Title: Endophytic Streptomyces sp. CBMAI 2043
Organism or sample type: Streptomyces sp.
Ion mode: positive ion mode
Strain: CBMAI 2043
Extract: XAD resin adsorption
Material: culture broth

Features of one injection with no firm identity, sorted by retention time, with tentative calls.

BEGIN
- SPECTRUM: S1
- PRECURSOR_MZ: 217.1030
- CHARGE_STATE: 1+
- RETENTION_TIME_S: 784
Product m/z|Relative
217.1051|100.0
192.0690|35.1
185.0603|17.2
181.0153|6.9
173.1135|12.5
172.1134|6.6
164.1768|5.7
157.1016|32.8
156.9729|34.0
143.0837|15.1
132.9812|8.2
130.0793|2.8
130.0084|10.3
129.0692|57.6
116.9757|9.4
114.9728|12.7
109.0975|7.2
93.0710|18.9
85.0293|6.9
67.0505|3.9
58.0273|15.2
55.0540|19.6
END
Fragments with one fitting formula: 157.1016 C12H13+, 129.0692 C10H9+, 85.0293 C4H5O2+, 55.0540 C4H7+.

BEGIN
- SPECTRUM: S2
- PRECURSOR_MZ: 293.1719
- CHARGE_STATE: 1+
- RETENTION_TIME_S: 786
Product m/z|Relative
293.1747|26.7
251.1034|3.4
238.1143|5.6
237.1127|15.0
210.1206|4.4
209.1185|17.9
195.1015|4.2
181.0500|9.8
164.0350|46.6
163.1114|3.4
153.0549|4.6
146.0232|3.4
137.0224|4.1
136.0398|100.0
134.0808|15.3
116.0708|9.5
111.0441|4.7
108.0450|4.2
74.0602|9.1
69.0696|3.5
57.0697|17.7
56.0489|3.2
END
Ion formula C17H25O4+; adduct and structure open. This scan alone may not settle the call. Much of the strong signal is not assigned to this ion.

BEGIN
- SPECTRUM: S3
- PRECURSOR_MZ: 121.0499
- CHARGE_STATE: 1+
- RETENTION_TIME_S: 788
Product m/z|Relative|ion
121.0514|100.0|C5H5N4+ precursor
107.0741|1.7|
106.0642|1.1|
95.0426|3.3|
94.0407|38.7|C4H4N3+ (loss of HCN)
93.0677|0.9|
93.0572|0.8|
83.0676|1.4|
82.9888|1.8|
80.0490|2.1|
67.0554|1.2|
67.0294|14.2|C3H3N2+ (loss of C2H2N2)
60.9579|1.0|
56.9658|1.6|
52.0168|1.1|
END
Tentatively Purine, c1ncc2nc[nH]c2n1 (C5H4N4, [M+H]+).
Structure candidates for C5H4N4 [M+H]+, most likely first: Purine, c1ncc2nc[nH]c2n1, p=70%; 2,4,7,8-tetrazabicyclo[4.2.1]nona-1(8),2,4,6(9)-tetraene, C1=NC=Nc2cc1[nH]n2, p=3%; not listed, p=27%

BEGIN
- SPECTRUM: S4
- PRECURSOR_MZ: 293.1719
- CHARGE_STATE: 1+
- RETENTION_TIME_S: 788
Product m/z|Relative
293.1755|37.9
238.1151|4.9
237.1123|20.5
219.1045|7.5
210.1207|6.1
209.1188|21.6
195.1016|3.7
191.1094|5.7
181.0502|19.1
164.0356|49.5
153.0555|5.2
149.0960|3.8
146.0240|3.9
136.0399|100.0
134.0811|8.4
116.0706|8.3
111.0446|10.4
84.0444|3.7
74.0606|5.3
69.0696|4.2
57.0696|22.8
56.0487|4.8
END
Ion formula C17H25O4+; adduct and structure open. This scan alone may not settle the call. Much of the strong signal is not assigned to this ion.

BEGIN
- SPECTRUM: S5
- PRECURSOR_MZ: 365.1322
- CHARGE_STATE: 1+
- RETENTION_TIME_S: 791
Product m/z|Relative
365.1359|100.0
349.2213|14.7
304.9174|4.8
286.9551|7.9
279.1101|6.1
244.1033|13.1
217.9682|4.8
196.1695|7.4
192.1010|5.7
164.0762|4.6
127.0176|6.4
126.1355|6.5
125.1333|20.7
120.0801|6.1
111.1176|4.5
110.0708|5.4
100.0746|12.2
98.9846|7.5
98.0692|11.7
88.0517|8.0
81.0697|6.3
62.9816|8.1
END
Fragments with one fitting formula: 125.1333 C9H17+, 120.0801 C8H10N+, 111.1176 C8H15+, 110.0708 C5H8N3+, 81.0697 C6H9+. Possible markers: 120.0801 (phenylalanine immonium), 110.0708 (histidine immonium).

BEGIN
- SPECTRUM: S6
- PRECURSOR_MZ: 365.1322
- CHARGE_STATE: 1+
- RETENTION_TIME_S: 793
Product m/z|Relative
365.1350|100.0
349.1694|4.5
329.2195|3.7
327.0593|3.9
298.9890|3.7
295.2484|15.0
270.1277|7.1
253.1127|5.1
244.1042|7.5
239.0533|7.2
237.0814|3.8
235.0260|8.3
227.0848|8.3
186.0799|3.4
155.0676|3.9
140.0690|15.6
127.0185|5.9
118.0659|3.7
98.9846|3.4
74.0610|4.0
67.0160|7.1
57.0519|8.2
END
Fragments with one fitting formula: 118.0659 C8H8N+.

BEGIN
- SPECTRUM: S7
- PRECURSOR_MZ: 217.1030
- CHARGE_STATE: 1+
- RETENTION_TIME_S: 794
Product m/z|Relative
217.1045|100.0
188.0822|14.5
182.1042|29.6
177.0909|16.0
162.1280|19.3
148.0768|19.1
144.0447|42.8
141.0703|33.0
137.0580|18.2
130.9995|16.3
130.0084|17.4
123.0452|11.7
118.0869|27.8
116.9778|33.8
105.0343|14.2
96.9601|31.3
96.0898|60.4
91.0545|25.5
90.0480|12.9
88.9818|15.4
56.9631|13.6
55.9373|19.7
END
Fragments with one fitting formula: 141.0703 C11H9+, 118.0869 C5H12NO2+, 91.0545 C7H7+. Possible markers: 91.0545 (benzyl or tropylium).

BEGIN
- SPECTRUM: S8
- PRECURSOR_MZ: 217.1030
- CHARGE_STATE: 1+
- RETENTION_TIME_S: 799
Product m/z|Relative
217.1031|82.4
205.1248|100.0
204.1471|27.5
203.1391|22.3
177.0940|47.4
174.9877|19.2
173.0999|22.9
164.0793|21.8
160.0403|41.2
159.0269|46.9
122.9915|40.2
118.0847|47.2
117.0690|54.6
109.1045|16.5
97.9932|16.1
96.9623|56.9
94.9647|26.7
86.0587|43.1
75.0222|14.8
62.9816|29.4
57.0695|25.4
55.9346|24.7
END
Fragments with one fitting formula: 57.0695 C4H9+.
